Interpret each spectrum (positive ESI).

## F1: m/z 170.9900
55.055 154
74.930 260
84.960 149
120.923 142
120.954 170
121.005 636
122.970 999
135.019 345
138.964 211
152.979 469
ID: Likely inorganic or metal-containing ion. (p = 0.80). tR 7.9 min.

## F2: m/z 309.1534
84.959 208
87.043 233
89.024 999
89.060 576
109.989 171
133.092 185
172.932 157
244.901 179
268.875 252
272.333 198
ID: Tentative composition C13H25O8+. This scan alone may not settle the call. Much of the strong signal is not assigned to this ion. tR 7.9 min.

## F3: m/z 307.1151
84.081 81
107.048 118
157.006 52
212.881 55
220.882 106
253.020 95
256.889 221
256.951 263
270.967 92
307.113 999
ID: Unknown. tR 8.0 min.

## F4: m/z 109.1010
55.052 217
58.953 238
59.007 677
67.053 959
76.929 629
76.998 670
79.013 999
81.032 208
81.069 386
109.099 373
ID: Losses from the precursor: C2H4 to 81.069, C3H6 to 67.053. tR 8.2 min.

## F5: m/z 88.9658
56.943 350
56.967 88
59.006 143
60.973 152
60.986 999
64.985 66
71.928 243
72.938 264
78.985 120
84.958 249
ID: Likely inorganic or metal-containing ion. (p = 0.80). tR 7.8 min.

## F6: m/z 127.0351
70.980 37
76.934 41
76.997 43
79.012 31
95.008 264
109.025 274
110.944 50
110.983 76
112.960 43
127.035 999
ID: Reads as magnesium adduct ion (MgC3H7N2O2+). This scan alone may not settle the call. (p = 0.60). tR 7.9 min.

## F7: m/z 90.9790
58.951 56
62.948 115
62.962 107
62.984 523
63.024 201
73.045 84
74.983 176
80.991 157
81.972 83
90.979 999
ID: Tentative composition C3NaO2+. tR 7.8 min.

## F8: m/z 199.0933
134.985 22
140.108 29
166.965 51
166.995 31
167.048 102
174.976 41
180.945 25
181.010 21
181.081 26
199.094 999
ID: Losses from the precursor: H2O to 181.081. tR 8.3 min.

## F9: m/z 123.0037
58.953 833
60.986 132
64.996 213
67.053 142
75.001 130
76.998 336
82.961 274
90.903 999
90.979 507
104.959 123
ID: Likely inorganic or metal-containing ion. This scan alone may not settle the call. (p = 0.77). tR 7.9 min.

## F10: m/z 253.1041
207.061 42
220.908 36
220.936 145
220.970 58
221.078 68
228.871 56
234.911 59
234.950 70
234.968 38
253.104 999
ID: Losses from the precursor: CH4O to 221.078, C2H6O to 207.061. tR 8.3 min.

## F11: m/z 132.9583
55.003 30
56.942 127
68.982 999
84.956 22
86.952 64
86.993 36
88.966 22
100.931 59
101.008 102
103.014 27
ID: Likely inorganic or metal-containing ion. (p = 0.80). tR 8.2 min.

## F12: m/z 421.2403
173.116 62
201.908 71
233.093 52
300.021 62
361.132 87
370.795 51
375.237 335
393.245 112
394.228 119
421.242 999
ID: Losses from the precursor: HCN to 394.228, CO to 393.245. tR 8.0 min.

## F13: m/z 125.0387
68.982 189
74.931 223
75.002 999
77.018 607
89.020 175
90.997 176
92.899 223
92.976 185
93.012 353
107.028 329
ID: Reads as aluminium adduct ion (AlC2H10O4+). (p = 0.68). tR 8.3 min.

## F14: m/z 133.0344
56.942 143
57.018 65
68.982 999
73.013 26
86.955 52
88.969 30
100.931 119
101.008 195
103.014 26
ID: Reads as magnesium adduct ion (MgC3H9O4+). (p = 0.74). tR 8.2 min.

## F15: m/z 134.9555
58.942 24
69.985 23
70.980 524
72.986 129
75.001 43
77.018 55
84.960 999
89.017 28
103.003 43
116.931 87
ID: Likely inorganic or metal-containing ion. (p = 0.80). tR 8.3 min.

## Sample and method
Mass spectrometer: 6545 Q-TOF LC/MS
Sample metadata: run type: blank
Data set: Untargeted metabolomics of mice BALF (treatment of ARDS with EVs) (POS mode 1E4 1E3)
